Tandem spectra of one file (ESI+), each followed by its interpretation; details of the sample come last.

add_spectrum(Title="F1", ParentMz=539.2045, PrecursorCharge="1+", mz=[101.0590, 102.1286, 195.0625, 199.9982, 281.1000, 288.9253, 367.1352, 368.1397, 381.1509, 453.1719, 454.1774, 495.2993, 522.2469, 539.2100], intensity=[402, 427, 520, 453, 1582, 245, 1763, 716, 276, 1122, 437, 223, 529, 9999], label=["C5H9O2+", "", "C8H12NaO4+", "", "C12H18NaO6+", "", "C16H24NaO8+", "", "C17H26NaO8+", "C20H30NaO10+ (C4H6O2 lost)", "", "", "", "precursor"])
ID: Best ion formula, uncertain: C24H36NaO12+. Retention time: 23.0 min.

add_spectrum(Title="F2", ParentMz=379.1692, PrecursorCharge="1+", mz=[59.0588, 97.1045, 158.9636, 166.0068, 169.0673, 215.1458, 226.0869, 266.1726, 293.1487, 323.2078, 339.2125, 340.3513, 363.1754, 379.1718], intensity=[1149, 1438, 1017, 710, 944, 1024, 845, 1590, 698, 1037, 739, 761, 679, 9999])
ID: Composition C18H28NaO7+; not identified further. Another ion of the same compound would help confirm this. Retention time: 23.0 min.

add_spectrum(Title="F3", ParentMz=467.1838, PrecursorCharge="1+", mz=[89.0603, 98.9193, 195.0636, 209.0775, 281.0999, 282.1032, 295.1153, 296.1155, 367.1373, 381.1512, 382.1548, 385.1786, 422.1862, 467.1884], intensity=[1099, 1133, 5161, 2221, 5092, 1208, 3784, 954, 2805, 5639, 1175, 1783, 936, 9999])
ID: By mass alone: 89.0603 C4H9O2+. Retention time: 23.2 min.

add_spectrum(Title="F4", ParentMz=111.0908, PrecursorCharge="1+", mz=[55.0544, 69.0669, 70.0649, 71.0615, 74.0604, 74.0950, 86.0971, 111.0919], intensity=[699, 746, 9999, 1994, 327, 1128, 482, 9984], label=["C4H7+ (C2H4N2 lost)", "", "C4H8N+ (C2H3N lost)", "", "", "", "", "precursor"])
ID: Composition C6H11N2+; not identified further. This scan alone may not settle the call. Retention time: 24.8 min.

add_spectrum(Title="F5", ParentMz=284.3288, PrecursorCharge="1+", mz=[57.0689, 59.0482, 60.0804, 61.0826, 71.0845, 85.1025, 135.0985, 142.1593, 189.1269, 229.0948, 240.2301, 241.2430, 282.7086, 284.3316], intensity=[460, 85, 1759, 153, 83, 126, 57, 79, 74, 98, 105, 62, 55, 9999], label=["C4H9+", "", "C3H10N+", "", "", "", "", "C9H20N+", "", "", "", "", "", "precursor"])
ID: [M]+ of C19H42N; a weak lead is cetrimonium, CCCCCCCCCCCCCCCC[N+](C)(C)C or something close to it. This scan alone may not settle the call. Retention time: 25.2 min.
Structure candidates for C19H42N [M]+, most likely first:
- cetrimonium, CCCCCCCCCCCCCCCC[N+](C)(C)C (69%)
- not listed (31%)

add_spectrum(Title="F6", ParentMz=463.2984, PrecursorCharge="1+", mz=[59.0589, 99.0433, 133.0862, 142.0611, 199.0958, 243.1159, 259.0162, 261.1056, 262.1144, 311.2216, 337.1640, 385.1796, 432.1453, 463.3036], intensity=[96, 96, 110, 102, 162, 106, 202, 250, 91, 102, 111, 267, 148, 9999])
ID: By mass alone: 142.0611 C5H8N3O2+, 133.0862 C6H13O3+. Retention time: 26.2 min.

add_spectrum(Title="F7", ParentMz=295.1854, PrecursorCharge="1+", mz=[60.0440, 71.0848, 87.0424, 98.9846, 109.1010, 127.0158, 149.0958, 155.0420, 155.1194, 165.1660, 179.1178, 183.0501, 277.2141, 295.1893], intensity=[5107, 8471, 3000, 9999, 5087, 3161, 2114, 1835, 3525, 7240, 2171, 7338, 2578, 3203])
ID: By mass alone: 109.1010 C8H13+, 71.0848 C5H11+, 60.0440 C2H6NO+. Retention time: 26.5 min.

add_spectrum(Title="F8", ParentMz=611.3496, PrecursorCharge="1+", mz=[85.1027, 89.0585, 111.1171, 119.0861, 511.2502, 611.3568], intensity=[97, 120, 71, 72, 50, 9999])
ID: Composition C31H56KO9+; not identified further. Another ion of the same compound would help confirm this. Retention time: 27.2 min.

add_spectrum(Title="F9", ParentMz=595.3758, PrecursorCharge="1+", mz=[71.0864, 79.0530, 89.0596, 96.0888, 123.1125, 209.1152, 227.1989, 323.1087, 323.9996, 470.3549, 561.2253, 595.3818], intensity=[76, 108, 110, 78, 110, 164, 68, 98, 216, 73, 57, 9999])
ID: Best ion formula, uncertain: C31H56NaO9+. Another ion of the same compound would help confirm this. Retention time: 27.8 min.

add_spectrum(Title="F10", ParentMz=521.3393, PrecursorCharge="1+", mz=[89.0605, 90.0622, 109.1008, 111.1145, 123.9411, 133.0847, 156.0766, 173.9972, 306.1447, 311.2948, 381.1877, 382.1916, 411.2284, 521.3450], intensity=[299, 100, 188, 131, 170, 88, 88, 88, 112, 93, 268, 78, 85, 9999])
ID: Likely Pederin, C=C1CC(OC)(C(O)C(=O)NC(OC)C2CC(O)C(C)(C)C(CC(COC)OC)O2)OC(C)C1C (C25H45NO9, [M+NH4]+). Retention time: 28.2 min.

add_spectrum(Title="F11", ParentMz=556.4362, PrecursorCharge="1+", mz=[57.0701, 71.0856, 73.0649, 85.1015, 87.0429, 89.0603, 91.0760, 99.1159, 111.1178, 133.0857, 169.1955, 177.1129, 261.2216, 403.2292], intensity=[1409, 1676, 788, 1573, 807, 9999, 304, 878, 405, 4484, 354, 1769, 521, 400], label=["C4H9+", "C5H11+", "C4H9O+", "C6H13+", "", "C4H9O2+", "", "C7H15+", "C8H15+", "C6H13O3+", "", "C8H17O4+", "C18H29O+", ""])
ID: Likely Octaethylene glycol monododecyl ether, CCCCCCCCCCCCOCCOCCOCCOCCOCCOCCOCCOCCO or a close isomer (C28H58O9, [M+NH4]+). Retention time: 28.2 min.
Structure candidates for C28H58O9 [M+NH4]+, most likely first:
- Octaethylene glycol monododecyl ether, CCCCCCCCCCCCOCCOCCOCCOCCOCCOCCOCCOCCO (72%)
- not listed (28%)

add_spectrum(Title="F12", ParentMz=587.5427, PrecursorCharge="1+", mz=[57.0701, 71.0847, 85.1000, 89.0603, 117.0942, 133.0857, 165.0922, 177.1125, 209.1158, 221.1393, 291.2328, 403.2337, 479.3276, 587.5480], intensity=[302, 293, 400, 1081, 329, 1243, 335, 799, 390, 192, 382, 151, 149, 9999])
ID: By mass alone: 89.0603 C4H9O2+, 57.0701 C4H9+. Retention time: 28.9 min.

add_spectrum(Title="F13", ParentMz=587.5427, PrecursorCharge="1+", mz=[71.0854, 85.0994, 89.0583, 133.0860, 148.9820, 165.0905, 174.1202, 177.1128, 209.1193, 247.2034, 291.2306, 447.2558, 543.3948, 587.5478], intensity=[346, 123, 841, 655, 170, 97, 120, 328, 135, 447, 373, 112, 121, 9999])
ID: By mass alone: 133.0860 C6H13O3+, 71.0854 C5H11+. Retention time: 29.3 min.

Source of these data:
Species: Streptomyces sp.
Sample: extract: XAD resin adsorption; material: culture broth; strain: CBMAI 2043
Dataset: Endophytic Streptomyces sp. CBMAI 2043
Accession: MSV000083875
